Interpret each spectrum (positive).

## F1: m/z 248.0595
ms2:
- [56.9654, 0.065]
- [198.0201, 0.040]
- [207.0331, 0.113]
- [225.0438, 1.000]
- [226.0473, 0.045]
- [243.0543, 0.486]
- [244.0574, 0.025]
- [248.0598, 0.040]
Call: Likely siloxane background ion. It comes off at 4.2 min.

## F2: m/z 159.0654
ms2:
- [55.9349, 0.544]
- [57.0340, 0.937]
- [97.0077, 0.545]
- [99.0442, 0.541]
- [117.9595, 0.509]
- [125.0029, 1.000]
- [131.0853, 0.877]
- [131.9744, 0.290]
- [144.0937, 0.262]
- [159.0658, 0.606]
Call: Tentative composition C7H11O4+. It comes off at 3.9 min.

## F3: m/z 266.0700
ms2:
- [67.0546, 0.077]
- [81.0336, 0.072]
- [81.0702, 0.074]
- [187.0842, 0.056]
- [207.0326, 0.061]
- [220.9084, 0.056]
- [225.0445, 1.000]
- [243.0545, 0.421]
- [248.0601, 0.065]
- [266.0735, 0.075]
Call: Likely siloxane background ion. It comes off at 4.2 min.

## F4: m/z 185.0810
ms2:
- [59.0497, 0.521, "C3H7O+"]
- [81.0338, 0.390, "C5H5O+"]
- [84.9599, 0.725]
- [95.0492, 0.211, "C6H7O+"]
- [97.0287, 0.424, "C5H5O2+"]
- [109.0285, 0.445, "C6H5O2+"]
- [125.0600, 0.203, "C7H9O2+"]
- [127.0391, 0.522, "C6H7O3+"]
- [155.0705, 0.198, "C8H11O3+"]
- [185.0814, 1.000, "C9H13O4+ (precursor)"]
Call: Ion formula C9H13O4+; adduct and structure open. It comes off at 4.2 min.

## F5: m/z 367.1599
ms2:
- [75.0443, 0.188, "C3H7O2+"]
- [81.0338, 0.218, "C5H5O+"]
- [85.0286, 0.376, "C4H5O2+"]
- [95.0490, 0.325, "C6H7O+"]
- [99.0441, 0.545, "C5H7O2+"]
- [109.0287, 0.238, "C6H5O2+"]
- [125.0596, 0.228, "C7H9O2+"]
- [141.0550, 0.348, "C7H9O3+"]
- [155.0706, 1.000, "C8H11O3+"]
- [159.0658, 0.221, "C7H11O4+"]
Call: Tentative composition C15H27O10+. It comes off at 4.3 min.

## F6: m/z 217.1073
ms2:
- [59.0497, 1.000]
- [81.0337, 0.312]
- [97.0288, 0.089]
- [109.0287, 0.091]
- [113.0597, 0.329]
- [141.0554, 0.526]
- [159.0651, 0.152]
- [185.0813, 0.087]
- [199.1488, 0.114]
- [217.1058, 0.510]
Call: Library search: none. No confident formula. Low-mass fragments fit 141.0554 C7H9O3+, 113.0597 C6H9O2+, 97.0288 C5H5O2+, 81.0337 C5H5O+, 59.0497 C3H7O+. It comes off at 4.2 min.

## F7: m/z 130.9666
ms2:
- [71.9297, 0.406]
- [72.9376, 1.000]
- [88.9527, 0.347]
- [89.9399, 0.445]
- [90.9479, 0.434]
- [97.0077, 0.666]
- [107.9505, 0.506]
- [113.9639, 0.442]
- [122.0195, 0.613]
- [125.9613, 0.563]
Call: Reads as iron adduct ion (FeC2H5NO2+). It comes off at 3.8 min.

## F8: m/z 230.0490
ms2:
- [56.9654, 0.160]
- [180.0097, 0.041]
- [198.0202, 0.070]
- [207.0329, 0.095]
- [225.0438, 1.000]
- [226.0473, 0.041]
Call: Likely siloxane background ion. It comes off at 4.2 min.

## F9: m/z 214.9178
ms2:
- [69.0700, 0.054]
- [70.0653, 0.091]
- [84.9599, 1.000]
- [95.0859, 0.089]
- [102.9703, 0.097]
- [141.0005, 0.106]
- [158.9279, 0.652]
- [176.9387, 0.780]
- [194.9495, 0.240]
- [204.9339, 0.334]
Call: Likely inorganic or metal-containing ion. It comes off at 3.7 min.

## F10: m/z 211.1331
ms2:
- [81.0702, 0.607, "C6H9+"]
- [91.0542, 0.313, "C7H7+"]
- [105.0699, 0.374, "C8H9+"]
- [119.0858, 0.459, "C9H11+"]
- [123.1172, 0.442, "C9H15+"]
- [147.1171, 1.000, "C11H15+"]
- [151.1118, 0.366, "C10H15O+"]
- [157.1015, 0.296, "C12H13+"]
- [165.1276, 0.253, "C11H17O+"]
- [175.1120, 0.249, "C12H15O+"]
Call: A weak lead: FA 12:2;O2, C12H20O4, [M+H-H2O]+. It comes off at 4.0 min.

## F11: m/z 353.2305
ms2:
- [75.0444, 0.076, "C3H7O2+"]
- [85.0286, 0.238, "C4H5O2+"]
- [99.0443, 0.261, "C5H7O2+"]
- [109.0284, 0.163, "C6H5O2+"]
- [127.0390, 0.147, "C6H7O3+"]
- [130.1226, 0.482]
- [141.0549, 0.264, "C7H9O3+"]
- [155.0707, 0.204, "C8H11O3+"]
- [159.0656, 0.081, "C7H11O4+"]
- [353.2316, 1.000, "C18H34NaO5+ (precursor)"]
Call: Tentative composition C18H34NaO5+. Another ion of the same compound would help confirm this. It comes off at 4.2 min.

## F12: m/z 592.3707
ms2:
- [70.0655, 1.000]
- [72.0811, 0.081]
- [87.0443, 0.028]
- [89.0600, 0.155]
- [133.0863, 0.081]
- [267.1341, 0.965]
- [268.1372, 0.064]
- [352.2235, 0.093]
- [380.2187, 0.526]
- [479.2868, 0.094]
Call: Tentative composition C29H54NO11+. This spectrum alone may not be enough to confirm it. Some main peaks are unassigned, so the spectrum may be mixed. It comes off at 4.3 min.

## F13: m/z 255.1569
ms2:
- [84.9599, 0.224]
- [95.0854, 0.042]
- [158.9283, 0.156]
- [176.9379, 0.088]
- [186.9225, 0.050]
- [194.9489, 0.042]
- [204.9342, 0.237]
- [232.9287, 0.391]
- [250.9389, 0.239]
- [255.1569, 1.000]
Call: Likely inorganic or metal-containing ion. It comes off at 4.0 min.

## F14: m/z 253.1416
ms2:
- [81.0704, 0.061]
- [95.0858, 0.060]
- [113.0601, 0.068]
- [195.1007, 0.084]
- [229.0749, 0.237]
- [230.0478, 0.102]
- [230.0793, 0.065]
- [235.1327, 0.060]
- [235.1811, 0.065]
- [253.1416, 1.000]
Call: Tentative composition C12H22NaO4+. This spectrum alone may not be enough to confirm it. It comes off at 3.5 min.

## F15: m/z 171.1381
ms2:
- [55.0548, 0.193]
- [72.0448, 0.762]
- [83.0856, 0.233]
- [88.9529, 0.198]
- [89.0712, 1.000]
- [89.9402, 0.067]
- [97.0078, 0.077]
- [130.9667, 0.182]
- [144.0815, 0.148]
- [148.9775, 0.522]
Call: Ion formula C10H19O2+; adduct and structure open. This scan alone may not settle the call. Some main peaks are unassigned, so the spectrum may be mixed. It comes off at 3.8 min.

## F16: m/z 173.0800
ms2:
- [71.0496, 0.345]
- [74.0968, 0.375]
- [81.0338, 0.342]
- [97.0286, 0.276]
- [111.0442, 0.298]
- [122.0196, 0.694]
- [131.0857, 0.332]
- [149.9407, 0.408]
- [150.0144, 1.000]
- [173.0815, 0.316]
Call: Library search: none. No confident formula. Low-mass fragments fit 111.0442 C6H7O2+, 97.0286 C5H5O2+, 81.0338 C5H5O+, 71.0496 C4H7O+. It comes off at 3.9 min.

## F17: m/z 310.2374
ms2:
- [108.0445, 0.126, "C6H6NO+"]
- [138.1279, 0.109, "C9H16N+"]
- [156.0117, 0.259]
- [156.0771, 0.268]
- [218.0233, 0.036]
- [245.1036, 0.052]
- [287.0077, 0.040]
- [292.2271, 0.445, "C18H30NO2+"]
- [293.2303, 0.042]
- [310.2377, 1.000, "C18H32NO3+ (precursor)"]
Call: Ion formula C18H32NO3+; adduct and structure open. This scan alone may not settle the call. It comes off at 3.8 min.

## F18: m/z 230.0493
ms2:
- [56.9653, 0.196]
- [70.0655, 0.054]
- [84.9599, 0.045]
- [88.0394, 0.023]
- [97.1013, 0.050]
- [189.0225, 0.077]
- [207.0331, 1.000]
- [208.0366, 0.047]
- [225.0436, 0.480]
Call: Likely siloxane background ion. It comes off at 3.7 min.

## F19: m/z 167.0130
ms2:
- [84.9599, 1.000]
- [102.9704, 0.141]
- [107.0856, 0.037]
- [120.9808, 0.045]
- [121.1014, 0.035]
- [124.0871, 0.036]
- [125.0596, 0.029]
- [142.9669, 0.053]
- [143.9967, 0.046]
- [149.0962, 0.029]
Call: Reads as calcium adduct ion (CaC5H7N2O2+). It comes off at 3.9 min.

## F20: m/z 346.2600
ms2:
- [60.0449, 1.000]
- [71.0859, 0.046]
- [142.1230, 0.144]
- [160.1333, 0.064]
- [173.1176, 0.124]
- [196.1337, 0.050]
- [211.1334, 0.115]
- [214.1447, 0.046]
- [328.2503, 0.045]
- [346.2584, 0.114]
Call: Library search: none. Ranked ion formulas (unconfirmed): C18H36NO5+ 0.82. If right, neutral C18H35NO5, [M+H]+. Assuming C18H36NO5+: assigned ions: 214.1447 C11H20NO3+, 173.1176 C9H17O3+, 160.1333 C8H18NO2+, 142.1230 C8H16NO+, 71.0859 C5H11+, 60.0449 C2H6NO+. It comes off at 3.7 min.

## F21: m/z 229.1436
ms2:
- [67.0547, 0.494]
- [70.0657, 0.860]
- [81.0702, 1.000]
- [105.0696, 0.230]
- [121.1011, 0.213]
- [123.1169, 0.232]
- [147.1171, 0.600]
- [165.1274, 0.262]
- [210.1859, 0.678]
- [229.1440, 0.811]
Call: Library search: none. No confident formula. Precursor loses CH2O2 + H2O to 165.1274. Low-mass fragments fit 165.1274 C11H17O+, 123.1169 C9H15+, 121.1011 C9H13+, 81.0702 C6H9+, 70.0657 C4H8N+, 67.0547 C5H7+. Possible markers: 70.0657 (proline immonium). It comes off at 4.0 min.

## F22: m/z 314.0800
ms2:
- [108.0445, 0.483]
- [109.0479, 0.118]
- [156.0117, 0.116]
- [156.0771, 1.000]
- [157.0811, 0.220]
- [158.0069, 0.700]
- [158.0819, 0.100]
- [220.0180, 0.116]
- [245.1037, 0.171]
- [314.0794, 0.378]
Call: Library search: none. No confident formula. Low-mass fragments fit 156.0771 C6H10N3O2+, 108.0445 C6H6NO+. It comes off at 3.6 min.

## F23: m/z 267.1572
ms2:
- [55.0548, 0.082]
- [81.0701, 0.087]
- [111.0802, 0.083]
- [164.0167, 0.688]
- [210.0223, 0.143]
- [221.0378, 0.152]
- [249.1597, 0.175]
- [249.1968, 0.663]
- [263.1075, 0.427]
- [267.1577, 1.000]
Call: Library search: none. No confident formula. Low-mass fragments fit 81.0701 C6H9+, 55.0548 C4H7+. It comes off at 3.7 min.

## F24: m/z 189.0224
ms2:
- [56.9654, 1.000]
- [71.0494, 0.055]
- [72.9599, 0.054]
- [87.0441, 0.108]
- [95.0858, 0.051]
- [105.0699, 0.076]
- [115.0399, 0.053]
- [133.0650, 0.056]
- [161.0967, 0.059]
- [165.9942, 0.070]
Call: Likely inorganic or metal-containing ion. It comes off at 3.7 min.

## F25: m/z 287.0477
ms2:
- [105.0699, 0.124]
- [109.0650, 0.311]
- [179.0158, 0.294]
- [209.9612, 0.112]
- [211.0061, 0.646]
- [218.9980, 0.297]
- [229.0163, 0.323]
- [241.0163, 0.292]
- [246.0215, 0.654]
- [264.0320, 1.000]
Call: Reads as iron adduct ion (FeC13H15N2O2+). It comes off at 4.2 min.

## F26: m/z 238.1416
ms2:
- [67.0164, 0.025, "C2H4NaO+"]
- [84.9598, 0.026]
- [95.0856, 0.028, "C7H11+"]
- [109.0652, 0.028, "C7H9O+"]
- [213.8838, 0.028]
- [227.0375, 0.026]
- [238.1415, 1.000, "C11H21NNaO3+ (precursor)"]
Call: Ion C11H21NNaO3+, likely [M+Na]+ of C11H21NO3; structure open. It comes off at 3.5 min.
Ranked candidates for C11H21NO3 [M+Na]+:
Hexaminolevulinate, CCCCCCOC(=O)CCC(=O)CN, p=0.38
ethyl 4-oxo-4-(pentylamino)butanoate, CCCCCNC(=O)CCC(=O)OCC, p=0.06
none of these, p=0.56

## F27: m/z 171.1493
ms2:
- [55.0549, 0.129, "C4H7+"]
- [56.9654, 0.136]
- [69.0702, 0.146, "C5H9+"]
- [72.0448, 0.672, "C3H6NO+"]
- [83.0858, 0.185, "C6H11+"]
- [89.0712, 0.994, "C3H9N2O+"]
- [125.9610, 0.140]
- [130.9664, 0.135]
- [148.9774, 0.497]
- [171.1494, 1.000, "C9H19N2O+ (precursor)"]
Call: Ion C9H19N2O+, likely [M+H]+ of C9H18N2O; structure open. It comes off at 3.8 min.
Ranked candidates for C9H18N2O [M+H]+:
3-Cyclohexyl-1,1-dimethylurea, CN(C)C(=O)NC1CCCCC1, p=0.48
none of these, p=0.52

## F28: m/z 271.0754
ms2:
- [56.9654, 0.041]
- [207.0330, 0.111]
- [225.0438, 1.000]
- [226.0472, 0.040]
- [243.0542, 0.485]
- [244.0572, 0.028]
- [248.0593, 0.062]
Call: Likely siloxane background ion. It comes off at 4.2 min.

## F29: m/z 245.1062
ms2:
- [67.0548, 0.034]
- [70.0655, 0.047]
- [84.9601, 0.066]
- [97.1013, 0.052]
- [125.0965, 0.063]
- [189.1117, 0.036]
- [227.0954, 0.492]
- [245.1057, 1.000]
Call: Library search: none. No confident formula. Precursor loses H2O to 227.0954. Low-mass fragments fit 125.0965 C8H13O+, 97.1013 C7H13+, 70.0655 C4H8N+, 67.0548 C5H7+. It comes off at 3.8 min.

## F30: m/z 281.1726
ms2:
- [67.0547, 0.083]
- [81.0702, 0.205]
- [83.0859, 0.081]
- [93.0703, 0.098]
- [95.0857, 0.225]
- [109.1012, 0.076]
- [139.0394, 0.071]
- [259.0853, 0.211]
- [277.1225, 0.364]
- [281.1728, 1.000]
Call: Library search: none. No confident formula. Low-mass fragments fit 109.1012 C8H13+, 95.0857 C7H11+, 83.0859 C6H11+, 81.0702 C6H9+, 67.0547 C5H7+. It comes off at 4.1 min.

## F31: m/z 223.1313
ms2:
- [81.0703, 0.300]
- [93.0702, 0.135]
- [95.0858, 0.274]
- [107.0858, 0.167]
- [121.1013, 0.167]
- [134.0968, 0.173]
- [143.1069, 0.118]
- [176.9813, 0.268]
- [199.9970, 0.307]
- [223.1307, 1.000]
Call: Likely inorganic or metal-containing ion. This scan alone may not settle the call. It comes off at 4.2 min.

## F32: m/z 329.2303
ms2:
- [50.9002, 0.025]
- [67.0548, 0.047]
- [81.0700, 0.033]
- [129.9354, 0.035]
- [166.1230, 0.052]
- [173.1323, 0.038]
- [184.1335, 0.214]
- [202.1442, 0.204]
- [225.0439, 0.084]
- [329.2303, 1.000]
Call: Ion formula C16H34NaO5+; adduct and structure open. Another ion of the same compound would help confirm this. It comes off at 4.2 min.

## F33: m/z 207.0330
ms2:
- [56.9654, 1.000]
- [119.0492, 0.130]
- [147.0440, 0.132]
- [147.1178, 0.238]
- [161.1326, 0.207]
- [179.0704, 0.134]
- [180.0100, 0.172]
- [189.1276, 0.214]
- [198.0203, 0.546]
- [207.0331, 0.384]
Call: Reads as calcium adduct ion (CaC9H11O3+). It comes off at 4.2 min.

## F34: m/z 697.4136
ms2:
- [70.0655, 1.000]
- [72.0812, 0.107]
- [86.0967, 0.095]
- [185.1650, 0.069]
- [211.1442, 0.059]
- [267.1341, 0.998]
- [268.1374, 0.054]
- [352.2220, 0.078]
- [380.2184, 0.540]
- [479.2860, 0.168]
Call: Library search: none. No confident formula. Low-mass fragments fit 86.0967 C5H12N+, 72.0812 C4H10N+, 70.0655 C4H8N+. Possible markers: 70.0655 (proline immonium). It comes off at 4.3 min.

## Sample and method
Sample origin: Homo sapiens
MS platform: Q Exactive
Preparation in this study: Saliva dried, resuspended in 80% methanol-20% water, diluted 5x, injected in 50% MeOH; C18 reverse-phase UHPLC, Thermo Q Exactive, positive ESI, data-dependent MS/MS.
Study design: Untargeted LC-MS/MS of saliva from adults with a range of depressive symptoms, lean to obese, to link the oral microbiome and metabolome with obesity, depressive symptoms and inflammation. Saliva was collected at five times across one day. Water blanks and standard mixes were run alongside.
Extract: 80% methanol
Material: saliva
Time: waking
Data set: SEED - Saliva Dataset
